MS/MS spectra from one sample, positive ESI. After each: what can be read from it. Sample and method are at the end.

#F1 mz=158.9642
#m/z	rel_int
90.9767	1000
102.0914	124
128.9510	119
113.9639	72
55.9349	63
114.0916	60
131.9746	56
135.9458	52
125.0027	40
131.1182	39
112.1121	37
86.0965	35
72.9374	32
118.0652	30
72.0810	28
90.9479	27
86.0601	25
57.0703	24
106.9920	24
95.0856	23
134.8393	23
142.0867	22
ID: Reads as inorganic or metal-containing ion. A better scan would help confirm this. Eluted at 5.6 min.

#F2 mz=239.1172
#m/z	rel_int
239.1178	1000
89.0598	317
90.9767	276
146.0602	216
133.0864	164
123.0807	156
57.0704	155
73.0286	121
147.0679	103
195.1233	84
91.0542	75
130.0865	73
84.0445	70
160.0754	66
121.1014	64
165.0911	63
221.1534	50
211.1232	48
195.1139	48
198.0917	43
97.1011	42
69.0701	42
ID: Best ion formula, uncertain: C15H15N2O+. A better scan would help confirm this. Eluted at 5.4 min.

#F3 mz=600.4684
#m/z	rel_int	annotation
89.0598	1000	C4H9O2+
133.0862	712	C6H13O3+
177.1124	147	C8H17O4+
415.2542	136	C18H39O10+ loss of C12H27N
87.0443	59	C4H7O2+
134.0899	57
90.0633	41
416.2587	41
221.1385	31
131.0707	25
ID: [M+NH4]+ of C30H62O10; probably Polidocanol, CCCCCCCCCCCCOCCOCCOCCOCCOCCOCCOCCOCCOCCO or a near isomer. Eluted at 5.9 min.
Ranked candidates for C30H62O10 [M+NH4]+: Polidocanol, CCCCCCCCCCCCOCCOCCOCCOCCOCCOCCOCCOCCOCCO 0.85; something else 0.15

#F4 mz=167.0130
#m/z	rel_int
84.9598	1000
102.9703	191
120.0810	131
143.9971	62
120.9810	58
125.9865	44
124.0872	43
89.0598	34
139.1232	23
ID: Reads as calcium adduct ion (CaC5H7N2O2+). Eluted at 5.3 min.

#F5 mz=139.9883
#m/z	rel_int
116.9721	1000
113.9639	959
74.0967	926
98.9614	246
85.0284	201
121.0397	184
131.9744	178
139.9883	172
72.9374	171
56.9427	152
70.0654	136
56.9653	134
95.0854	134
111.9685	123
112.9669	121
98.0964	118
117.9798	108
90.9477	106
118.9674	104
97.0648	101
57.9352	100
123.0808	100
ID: Reads as inorganic or metal-containing ion. Eluted at 5.5 min.

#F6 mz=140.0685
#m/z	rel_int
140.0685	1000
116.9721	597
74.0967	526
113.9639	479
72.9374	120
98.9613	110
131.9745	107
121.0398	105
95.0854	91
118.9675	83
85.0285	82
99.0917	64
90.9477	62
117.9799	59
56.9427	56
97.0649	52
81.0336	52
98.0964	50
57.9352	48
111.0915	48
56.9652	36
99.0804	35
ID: Unassigned. Eluted at 5.7 min.

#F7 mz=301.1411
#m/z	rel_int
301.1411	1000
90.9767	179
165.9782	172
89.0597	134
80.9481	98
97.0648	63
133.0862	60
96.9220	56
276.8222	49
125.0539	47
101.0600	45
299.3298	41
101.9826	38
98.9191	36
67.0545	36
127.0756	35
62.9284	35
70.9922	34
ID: Best ion formula, uncertain: C16H22NaO4+. A better scan would help confirm this. Eluted at 5.8 min.

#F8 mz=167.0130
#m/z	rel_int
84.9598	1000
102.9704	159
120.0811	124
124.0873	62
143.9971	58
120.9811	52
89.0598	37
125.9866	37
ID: Reads as calcium adduct ion (CaC5H7N2O2+). Eluted at 5.7 min.

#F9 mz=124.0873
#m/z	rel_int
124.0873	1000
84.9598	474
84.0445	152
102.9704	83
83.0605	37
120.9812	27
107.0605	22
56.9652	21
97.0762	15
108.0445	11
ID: Best ion formula, uncertain: C6H10N3+. This spectrum alone may not be enough to confirm it. Eluted at 5.4 min.

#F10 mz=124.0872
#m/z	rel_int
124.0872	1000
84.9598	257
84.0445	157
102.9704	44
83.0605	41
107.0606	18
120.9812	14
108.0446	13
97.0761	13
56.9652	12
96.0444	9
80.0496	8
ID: Best ion formula, uncertain: C6H10N3+. This spectrum alone may not be enough to confirm it. Eluted at 5.8 min.

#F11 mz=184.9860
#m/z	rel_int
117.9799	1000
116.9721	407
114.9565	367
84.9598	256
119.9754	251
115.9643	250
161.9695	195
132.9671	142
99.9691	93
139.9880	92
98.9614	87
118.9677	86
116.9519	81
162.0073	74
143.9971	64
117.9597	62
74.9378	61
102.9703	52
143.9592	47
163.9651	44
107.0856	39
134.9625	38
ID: Reads as inorganic or metal-containing ion. Eluted at 5.8 min.

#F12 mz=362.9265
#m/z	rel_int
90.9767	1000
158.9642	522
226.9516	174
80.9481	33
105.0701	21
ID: Reads as salt cluster ion (C5H5O10Na6+). Eluted at 5.9 min.

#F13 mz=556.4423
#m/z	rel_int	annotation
89.0597	1000	C4H9O2+
133.0862	532	C6H13O3+
371.2273	156	C16H35O9+ loss of C12H27N
177.1124	128	C8H17O4+
90.9767	50
90.0630	47
134.0896	40
158.9641	38
87.0441	34
80.9515	29
221.1386	28
226.9513	27
372.2313	26
ID: [M+NH4]+ of C28H58O9; probably Octaethylene glycol monododecyl ether, CCCCCCCCCCCCOCCOCCOCCOCCOCCOCCOCCOCCO or a near isomer. Class: Organooxygen compounds. Eluted at 5.9 min.
Ranked candidates for C28H58O9 [M+NH4]+: Octaethylene glycol monododecyl ether, CCCCCCCCCCCCOCCOCCOCCOCCOCCOCCOCCOCCO 0.72; something else 0.28

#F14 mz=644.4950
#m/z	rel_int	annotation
89.0598	1000	C4H9O2+
133.0863	621	C6H13O3+
177.1127	139	C8H17O4+
87.0441	89	C4H7O2+
91.8881	63
134.0896	62
90.0632	51
439.9979	37
459.2802	35
159.0894	34
439.9657	34
545.6273	33
256.7988	33
618.9816	32
202.7714	30
356.4373	30
293.7770	29
361.2601	29
388.7426	29
178.9280	29
113.0603	27
235.1329	27
ID: Likely formula C32H66O11 ([M+NH4]+, ion C32H70NO11+). Eluted at 5.9 min.
Ranked candidates for C32H66O11 [M+NH4]+: CCCCCCCCCCCCOCCOCCOCCOCCOCCOCCOCCOCCOCCOCCO 0.37; CC(C)CC(C)CC(CC(C)C)OCCOCCOCCOCCOCCOCCOCCOCCOCCOCCO 0.06; CCCCCCCCCCC(C)OCCOCCOCCOCCOCCOCCOCCOCCOCCOCCO (in silico) 0.04; something else 0.53

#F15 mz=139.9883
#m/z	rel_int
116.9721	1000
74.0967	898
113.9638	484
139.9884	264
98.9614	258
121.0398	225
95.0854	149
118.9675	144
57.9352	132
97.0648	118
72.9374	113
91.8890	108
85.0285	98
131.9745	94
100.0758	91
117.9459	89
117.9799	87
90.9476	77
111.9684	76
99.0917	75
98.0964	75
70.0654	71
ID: Reads as inorganic or metal-containing ion. A better scan would help confirm this. Eluted at 5.9 min.

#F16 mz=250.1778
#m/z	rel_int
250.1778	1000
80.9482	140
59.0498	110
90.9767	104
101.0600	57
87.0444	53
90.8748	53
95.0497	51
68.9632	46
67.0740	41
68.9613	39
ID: Composition C13H25NNaO2+; not identified further. Another ion of the same compound would help confirm this. Eluted at 5.7 min.

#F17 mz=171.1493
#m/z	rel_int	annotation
171.1493	1000	C9H19N2O+ precursor
89.0710	780	C3H9N2O+ loss of C6H10
72.0447	543	C3H6NO+ loss of C6H13N
88.9526	338
111.0806	307	C7H11O+ loss of C2H8N2
126.0550	276
83.0856	173	C6H11+ loss of C3H8N2O
125.0965	139	C8H13O+ loss of CH6N2
109.1013	137	C8H13+ loss of CH6N2O
148.9771	128
126.0916	126	C7H12NO+ loss of C2H7N
86.0964	107	C5H12N+ loss of C4H7NO
72.0810	96	C4H10N+ loss of C5H9NO
130.9668	90
81.0702	89	C6H9+ loss of C3H10N2O
100.1122	88	C6H14N+ loss of C3H5NO
112.0761	87	C6H10NO+ loss of C3H9N
137.0601	85
60.0449	84	C2H6NO+ loss of C7H13N
97.0649	83	C6H9O+ loss of C3H10N2
91.8883	83
95.0857	81	C7H11+ loss of C2H8N2O
ID: Likely formula C9H18N2O ([M+H]+, ion C9H19N2O+). Eluted at 5.6 min.

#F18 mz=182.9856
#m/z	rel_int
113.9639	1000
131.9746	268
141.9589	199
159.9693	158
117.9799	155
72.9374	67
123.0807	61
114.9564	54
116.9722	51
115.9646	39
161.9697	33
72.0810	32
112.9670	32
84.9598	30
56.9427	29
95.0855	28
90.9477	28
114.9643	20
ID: Reads as inorganic or metal-containing ion. Eluted at 5.4 min.

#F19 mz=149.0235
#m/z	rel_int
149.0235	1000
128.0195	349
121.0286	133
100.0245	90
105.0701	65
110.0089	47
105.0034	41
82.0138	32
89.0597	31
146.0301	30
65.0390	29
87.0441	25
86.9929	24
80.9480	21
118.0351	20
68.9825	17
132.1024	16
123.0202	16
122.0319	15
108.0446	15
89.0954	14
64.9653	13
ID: Composition C8H5O3+; not identified further. A better scan would help confirm this. Eluted at 5.8 min.

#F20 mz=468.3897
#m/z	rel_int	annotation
89.0598	1000
133.0863	609
283.1752	609	C12H27O7+ loss of C12H27N
177.1124	155
284.1788	85
90.0631	49
195.1233	43	C8H19O5+
239.1490	43	C10H23O6+
134.0898	39
87.0442	24
ID: Likely formula C24H50O7 ([M+NH4]+, ion C24H54NO7+). Eluted at 5.9 min.
Ranked candidates for C24H50O7 [M+NH4]+: Hexaethylene glycol monododecyl ether, CCCCCCCCCCCCOCCOCCOCCOCCOCCOCCO 0.38; CCCCCCCCCCC(C)OCCOCCOCCOCCOCCOCCO (in silico) 0.05; something else 0.57

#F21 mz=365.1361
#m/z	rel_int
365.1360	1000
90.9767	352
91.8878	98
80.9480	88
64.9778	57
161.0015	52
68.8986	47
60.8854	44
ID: Composition C20H22NaO5+; not identified further. Another ion of the same compound would help confirm this. Eluted at 5.6 min.

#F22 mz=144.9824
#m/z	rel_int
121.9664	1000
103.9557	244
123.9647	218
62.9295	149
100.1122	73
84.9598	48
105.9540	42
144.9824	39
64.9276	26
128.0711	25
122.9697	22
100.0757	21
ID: Reads as inorganic or metal-containing ion. Eluted at 5.4 min.

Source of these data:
This injection: blank or medium control
